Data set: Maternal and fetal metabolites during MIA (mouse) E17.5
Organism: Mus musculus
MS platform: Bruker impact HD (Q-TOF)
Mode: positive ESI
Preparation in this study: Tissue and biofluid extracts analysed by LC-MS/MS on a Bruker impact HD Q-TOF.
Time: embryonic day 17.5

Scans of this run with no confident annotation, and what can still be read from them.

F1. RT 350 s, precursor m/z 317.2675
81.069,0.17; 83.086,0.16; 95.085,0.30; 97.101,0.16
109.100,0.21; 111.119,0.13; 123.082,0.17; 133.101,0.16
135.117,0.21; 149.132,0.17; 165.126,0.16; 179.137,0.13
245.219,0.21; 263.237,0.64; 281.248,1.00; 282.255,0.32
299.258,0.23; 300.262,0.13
Likely formula C18H36O4 ([M+H]+, ion C18H37O4+). Likely class: Fatty Acyls. Confidence 0.94.
Peak assignments: m/z 299.258 C18H35O3+ (H2O lost); m/z 263.237 C18H31O+ (3 H2O lost); m/z 165.126 C11H17O+; m/z 149.132 C11H17+; m/z 135.117 C10H15+; m/z 133.101 C10H13+; m/z 109.100 C8H13+; m/z 97.101 C7H13+; m/z 95.085 C7H11+; m/z 81.069 C6H9+
Possible structures for C18H36O4 [M+H]+ (probability): 9,10-Dihydroxystearic acid, CCCCCCCCC(O)C(O)CCCCCCCC(=O)O 0.11; 10,13-dihydroxyoctadecanoic acid, CCCCCC(O)CCC(O)CCCCCCCCC(=O)O 0.08; 8,11-dihydroxyoctadecanoic acid, CCCCCCCC(O)CCC(O)CCCCCCC(=O)O 0.06; 10,12-dihydroxyoctadecanoic acid, CCCCCCC(O)CC(O)CCCCCCCCC(=O)O 0.06; 9,12-dihydroxy stearic acid, CCCCCCC(O)CCC(O)CCCCCCCC(=O)O 0.05; something else 0.64

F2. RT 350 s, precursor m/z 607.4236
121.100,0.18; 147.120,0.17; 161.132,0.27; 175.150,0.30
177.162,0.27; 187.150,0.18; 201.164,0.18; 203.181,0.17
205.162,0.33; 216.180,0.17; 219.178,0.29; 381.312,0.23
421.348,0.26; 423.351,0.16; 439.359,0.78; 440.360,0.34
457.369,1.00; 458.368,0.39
Small ions: 161.132 C12H17+.

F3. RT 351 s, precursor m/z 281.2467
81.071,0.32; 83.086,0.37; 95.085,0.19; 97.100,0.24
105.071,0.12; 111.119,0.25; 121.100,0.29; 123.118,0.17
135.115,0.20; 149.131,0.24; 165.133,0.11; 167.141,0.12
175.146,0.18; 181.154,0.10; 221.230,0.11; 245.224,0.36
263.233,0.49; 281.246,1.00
The ion is C18H33O2+.

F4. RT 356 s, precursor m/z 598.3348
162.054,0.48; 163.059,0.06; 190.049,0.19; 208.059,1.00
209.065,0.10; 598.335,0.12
Tentative formulas, best first: C32H49NNaO8+, score 0.17.

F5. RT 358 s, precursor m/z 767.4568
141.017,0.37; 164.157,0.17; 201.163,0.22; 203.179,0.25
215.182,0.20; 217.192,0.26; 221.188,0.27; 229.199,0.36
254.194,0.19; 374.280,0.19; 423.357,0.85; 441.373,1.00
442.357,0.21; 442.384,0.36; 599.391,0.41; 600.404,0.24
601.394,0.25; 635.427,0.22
Not annotated.

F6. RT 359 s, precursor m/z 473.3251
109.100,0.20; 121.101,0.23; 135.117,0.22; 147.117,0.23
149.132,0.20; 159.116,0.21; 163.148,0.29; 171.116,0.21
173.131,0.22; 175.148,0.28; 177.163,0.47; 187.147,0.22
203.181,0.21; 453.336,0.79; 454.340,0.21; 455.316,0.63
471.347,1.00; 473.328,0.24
The ion is C29H45O5+. Confidence 0.99.
Peak assignments: m/z 473.328 C29H45O5+ precursor; m/z 455.316 C29H43O4+ (H2O lost); m/z 187.147 C14H19+; m/z 177.163 C13H21+; m/z 175.148 C13H19+; m/z 171.116 C13H15+; m/z 163.148 C12H19+; m/z 159.116 C12H15+; m/z 149.132 C11H17+; m/z 147.117 C11H15+; m/z 135.117 C10H15+; m/z 121.101 C9H13+; m/z 109.100 C8H13+

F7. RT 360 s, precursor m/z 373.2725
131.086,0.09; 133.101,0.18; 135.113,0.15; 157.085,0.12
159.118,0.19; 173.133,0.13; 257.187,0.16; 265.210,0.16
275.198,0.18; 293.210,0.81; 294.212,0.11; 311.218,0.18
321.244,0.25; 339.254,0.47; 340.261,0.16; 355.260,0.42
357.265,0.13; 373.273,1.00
The ion is C24H37O3+. May be an in-source fragment.

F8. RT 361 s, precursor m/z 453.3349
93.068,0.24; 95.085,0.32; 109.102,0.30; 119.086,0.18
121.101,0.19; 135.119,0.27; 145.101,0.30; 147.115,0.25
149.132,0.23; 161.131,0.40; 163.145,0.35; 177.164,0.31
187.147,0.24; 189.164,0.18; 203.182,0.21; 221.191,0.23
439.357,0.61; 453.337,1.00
The ion is C30H45O3+.

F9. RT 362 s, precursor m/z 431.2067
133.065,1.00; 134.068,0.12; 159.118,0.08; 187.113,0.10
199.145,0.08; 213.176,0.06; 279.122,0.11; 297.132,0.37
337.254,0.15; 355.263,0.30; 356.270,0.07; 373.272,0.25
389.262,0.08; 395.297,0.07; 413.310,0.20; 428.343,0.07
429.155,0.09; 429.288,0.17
Tentative composition C24H31O7+. A better scan would help confirm this. Confidence 0.73.
Peak assignments: m/z 297.132 C15H21O6+; m/z 279.122 C15H19O5+; m/z 133.065 C9H9O+

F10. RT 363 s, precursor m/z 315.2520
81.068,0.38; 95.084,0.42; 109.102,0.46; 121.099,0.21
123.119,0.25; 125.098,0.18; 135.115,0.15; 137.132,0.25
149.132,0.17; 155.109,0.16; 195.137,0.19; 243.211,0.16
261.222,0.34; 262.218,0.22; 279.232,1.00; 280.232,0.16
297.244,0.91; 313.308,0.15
Tentative composition C18H35O4+. Another ion of the same compound would help confirm this.

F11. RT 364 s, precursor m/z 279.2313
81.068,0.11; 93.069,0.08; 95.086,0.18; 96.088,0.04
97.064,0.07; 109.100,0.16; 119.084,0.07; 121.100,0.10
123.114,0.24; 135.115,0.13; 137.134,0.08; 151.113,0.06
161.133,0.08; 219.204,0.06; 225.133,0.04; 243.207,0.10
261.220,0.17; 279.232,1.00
The ion is C18H31O2+.

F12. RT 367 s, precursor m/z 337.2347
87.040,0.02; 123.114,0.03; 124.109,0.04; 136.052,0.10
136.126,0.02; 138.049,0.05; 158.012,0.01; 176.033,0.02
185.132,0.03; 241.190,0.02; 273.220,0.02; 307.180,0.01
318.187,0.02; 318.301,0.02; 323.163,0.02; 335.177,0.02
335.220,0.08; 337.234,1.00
The ion is C18H34NaO4+. Another ion of the same compound would help confirm this.

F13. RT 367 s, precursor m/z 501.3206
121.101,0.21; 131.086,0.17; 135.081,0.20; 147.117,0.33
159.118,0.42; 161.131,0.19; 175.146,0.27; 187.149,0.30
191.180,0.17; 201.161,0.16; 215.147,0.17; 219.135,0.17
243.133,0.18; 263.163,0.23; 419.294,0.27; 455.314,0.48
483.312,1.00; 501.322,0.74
Neutral losses: CH2O2 to 455.314. Small ions: 161.131 C12H17+, 147.117 C11H15+, 131.086 C10H11+, 121.101 C9H13+.

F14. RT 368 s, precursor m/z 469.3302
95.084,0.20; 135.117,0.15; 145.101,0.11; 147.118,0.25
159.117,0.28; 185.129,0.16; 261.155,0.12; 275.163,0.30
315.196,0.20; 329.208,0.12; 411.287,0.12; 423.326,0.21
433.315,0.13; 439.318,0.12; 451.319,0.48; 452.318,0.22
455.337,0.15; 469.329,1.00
Tentative composition C30H45O4+. A better scan would help confirm this. Confidence 0.84.
Peak assignments: m/z 469.329 C30H45O4+ precursor; m/z 451.319 C30H43O3+ (H2O lost); m/z 439.318 C29H43O3+ (CH2O lost); m/z 423.326 C29H43O2+ (CH2O2 lost); m/z 411.287 C27H39O3+ (C3H6O lost); m/z 315.196 C20H27O3+; m/z 275.163 C17H23O3+; m/z 159.117 C12H15+; m/z 145.101 C11H13+; m/z 135.117 C10H15+

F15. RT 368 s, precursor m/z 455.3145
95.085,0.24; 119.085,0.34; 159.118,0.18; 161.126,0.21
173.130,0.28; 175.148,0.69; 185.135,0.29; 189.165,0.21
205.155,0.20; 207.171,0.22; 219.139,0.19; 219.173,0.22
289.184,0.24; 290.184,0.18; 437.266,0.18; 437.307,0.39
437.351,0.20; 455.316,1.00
Tentative composition C29H43O4+.

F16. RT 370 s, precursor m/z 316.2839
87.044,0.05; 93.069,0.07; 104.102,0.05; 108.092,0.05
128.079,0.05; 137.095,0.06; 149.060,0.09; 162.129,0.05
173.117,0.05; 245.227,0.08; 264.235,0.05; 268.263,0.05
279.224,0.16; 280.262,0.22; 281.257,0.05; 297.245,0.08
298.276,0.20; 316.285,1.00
The ion is C18H38NO3+.

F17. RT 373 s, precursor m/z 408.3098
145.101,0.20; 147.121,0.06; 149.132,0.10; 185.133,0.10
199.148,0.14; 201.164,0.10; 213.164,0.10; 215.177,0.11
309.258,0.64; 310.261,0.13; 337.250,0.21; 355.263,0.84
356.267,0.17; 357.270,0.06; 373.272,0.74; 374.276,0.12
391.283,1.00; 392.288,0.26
[M+NH4]+ of C24H38O4; best candidate, uncertain: 12-Ketolithocholic acid, CC(CCC(=O)O)C1CCC2C3CCC4CC(O)CCC4(C)C3CC(=O)C12C. Confidence 0.56.
Peak assignments: m/z 391.283 C24H39O4+ (NH3 lost); m/z 373.272 C24H37O3+ (H2O + NH3 lost); m/z 355.263 C24H35O2+ (2 H2O + NH3 lost); m/z 337.250 C24H33O+ (H9NO3 lost); m/z 309.258 C23H33+ (CH9NO4 lost); m/z 199.148 C15H19+; m/z 149.132 C11H17+; m/z 145.101 C11H13+
Possible structures for C24H38O4 [M+NH4]+ (probability): 12-Ketolithocholic acid, CC(CCC(=O)O)C1CCC2C3CCC4CC(O)CCC4(C)C3CC(=O)C12C 0.56; 7beta-Hydroxy-12-oxo-5beta-cholan-24-oic Acid, CC(CCC(=O)O)C1CCC2C3C(O)CC4CCCCC4(C)C3CC(=O)C12C 0.07; 3a,7k-chenodeoxy-cholic-acid, CC(CCC(=O)O)C1CCC2C3C(=O)CC4CC(O)CCC4(C)C3CCC12C 0.06; something else 0.31

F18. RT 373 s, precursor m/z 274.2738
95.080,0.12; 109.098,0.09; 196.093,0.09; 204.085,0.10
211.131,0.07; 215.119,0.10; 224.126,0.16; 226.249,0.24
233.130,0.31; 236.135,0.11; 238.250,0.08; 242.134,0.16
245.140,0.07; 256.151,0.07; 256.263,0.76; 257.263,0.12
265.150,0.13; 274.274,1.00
The ion is C16H36NO2+.

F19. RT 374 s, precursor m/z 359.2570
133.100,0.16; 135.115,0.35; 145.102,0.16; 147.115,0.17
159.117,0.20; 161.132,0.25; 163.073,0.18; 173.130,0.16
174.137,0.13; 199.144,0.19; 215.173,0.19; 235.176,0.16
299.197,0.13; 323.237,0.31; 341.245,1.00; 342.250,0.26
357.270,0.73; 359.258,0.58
The ion is C23H35O3+.

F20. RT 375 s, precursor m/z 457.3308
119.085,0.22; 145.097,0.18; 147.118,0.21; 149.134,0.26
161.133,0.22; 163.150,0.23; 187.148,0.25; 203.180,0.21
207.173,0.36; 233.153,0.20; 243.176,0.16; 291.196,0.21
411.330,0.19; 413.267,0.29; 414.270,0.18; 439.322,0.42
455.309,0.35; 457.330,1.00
The ion is C29H45O4+.

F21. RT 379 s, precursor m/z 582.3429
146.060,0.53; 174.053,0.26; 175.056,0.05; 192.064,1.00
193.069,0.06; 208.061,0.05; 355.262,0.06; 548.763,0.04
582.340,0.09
Tentative composition C34H48NO7+. Confidence 0.51.
Peak assignments: m/z 582.340 C34H48NO7+ precursor; m/z 355.262 C24H35O2+; m/z 208.061 C10H10NO4+; m/z 192.064 C10H10NO3+; m/z 146.060 C9H8NO+

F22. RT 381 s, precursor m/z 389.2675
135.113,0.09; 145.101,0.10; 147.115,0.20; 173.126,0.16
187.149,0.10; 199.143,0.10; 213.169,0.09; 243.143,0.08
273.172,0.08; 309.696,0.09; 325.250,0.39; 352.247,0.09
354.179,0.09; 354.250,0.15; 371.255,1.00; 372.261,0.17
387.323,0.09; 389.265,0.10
The ion is C24H37O4+.

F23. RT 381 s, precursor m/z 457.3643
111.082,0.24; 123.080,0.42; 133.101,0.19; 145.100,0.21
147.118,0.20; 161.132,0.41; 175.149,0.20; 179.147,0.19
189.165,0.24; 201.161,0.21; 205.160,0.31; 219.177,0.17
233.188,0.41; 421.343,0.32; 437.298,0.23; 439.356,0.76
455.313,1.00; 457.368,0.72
The ion is C30H49O3+. A better scan would help confirm this.

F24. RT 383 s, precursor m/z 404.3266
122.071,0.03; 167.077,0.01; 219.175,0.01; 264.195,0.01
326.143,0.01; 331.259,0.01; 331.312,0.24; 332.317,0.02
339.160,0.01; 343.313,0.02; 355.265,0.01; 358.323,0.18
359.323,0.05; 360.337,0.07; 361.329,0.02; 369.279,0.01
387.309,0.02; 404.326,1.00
Neutral losses: CO2 to 360.337. Small ions: 122.071 C6H8N3+.

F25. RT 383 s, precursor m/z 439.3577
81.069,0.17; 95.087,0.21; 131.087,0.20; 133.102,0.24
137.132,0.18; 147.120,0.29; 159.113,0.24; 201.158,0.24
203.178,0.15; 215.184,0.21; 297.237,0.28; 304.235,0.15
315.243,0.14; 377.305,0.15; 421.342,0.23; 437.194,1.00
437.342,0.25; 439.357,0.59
Tentative composition C30H47O2+. A better scan would help confirm this. Much of the strong signal is not assigned to this ion.
